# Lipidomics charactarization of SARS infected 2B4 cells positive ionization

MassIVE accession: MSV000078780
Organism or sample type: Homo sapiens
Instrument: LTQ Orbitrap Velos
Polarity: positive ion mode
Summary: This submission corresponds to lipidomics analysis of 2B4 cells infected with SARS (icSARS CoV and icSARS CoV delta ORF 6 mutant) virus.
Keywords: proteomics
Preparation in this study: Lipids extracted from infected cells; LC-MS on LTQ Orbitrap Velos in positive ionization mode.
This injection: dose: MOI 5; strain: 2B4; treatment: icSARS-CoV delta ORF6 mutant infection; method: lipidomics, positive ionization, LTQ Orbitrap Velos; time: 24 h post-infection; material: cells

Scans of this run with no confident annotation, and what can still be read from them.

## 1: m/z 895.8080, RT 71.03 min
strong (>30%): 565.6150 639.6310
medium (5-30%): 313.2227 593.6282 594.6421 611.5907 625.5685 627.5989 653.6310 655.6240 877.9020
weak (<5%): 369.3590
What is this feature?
Ion formula C59H107O5+; adduct and structure open. This scan alone may not settle the call.

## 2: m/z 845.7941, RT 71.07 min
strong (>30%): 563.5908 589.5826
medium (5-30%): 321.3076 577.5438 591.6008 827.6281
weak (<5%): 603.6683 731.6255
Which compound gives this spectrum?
Best ion formula, uncertain: C55H105O5+. This scan alone may not settle the call. Much of the strong signal is not assigned to this ion.

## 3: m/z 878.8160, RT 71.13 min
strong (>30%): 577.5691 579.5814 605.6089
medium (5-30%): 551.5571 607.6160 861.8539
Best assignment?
Ion formula C55H108NO6+; adduct and structure open. This scan alone may not settle the call.

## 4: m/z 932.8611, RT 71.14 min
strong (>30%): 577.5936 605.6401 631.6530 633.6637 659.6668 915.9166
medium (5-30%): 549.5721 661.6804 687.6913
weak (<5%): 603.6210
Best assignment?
Ion formula C59H114NO6+; adduct and structure open. This scan alone may not settle the call.

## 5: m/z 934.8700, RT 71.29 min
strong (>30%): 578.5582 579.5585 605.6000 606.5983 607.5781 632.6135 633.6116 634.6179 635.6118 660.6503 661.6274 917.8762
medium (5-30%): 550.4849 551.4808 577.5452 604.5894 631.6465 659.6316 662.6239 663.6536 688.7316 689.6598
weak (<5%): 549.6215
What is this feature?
Best ion formula, uncertain: C59H114NO6+. What was isolated is the M+2 isotope of that ion.

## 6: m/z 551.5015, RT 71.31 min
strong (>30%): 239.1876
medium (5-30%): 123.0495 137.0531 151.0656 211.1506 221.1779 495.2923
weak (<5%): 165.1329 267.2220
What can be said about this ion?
Ion formula C35H67O4+; adduct and structure open. This scan alone may not settle the call.

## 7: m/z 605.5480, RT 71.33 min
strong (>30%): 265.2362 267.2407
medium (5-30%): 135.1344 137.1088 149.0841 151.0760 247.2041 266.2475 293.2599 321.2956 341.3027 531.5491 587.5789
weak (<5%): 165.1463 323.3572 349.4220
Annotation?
Ion formula C39H73O4+; adduct and structure open. This scan alone may not settle the call. Much of the strong signal is not assigned to this ion.

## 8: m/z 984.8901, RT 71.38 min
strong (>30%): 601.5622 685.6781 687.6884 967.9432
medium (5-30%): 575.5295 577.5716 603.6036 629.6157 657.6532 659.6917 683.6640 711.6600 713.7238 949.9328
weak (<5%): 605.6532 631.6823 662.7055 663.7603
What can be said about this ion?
Best ion formula, uncertain: C63H118NO6+. This scan alone may not settle the call.
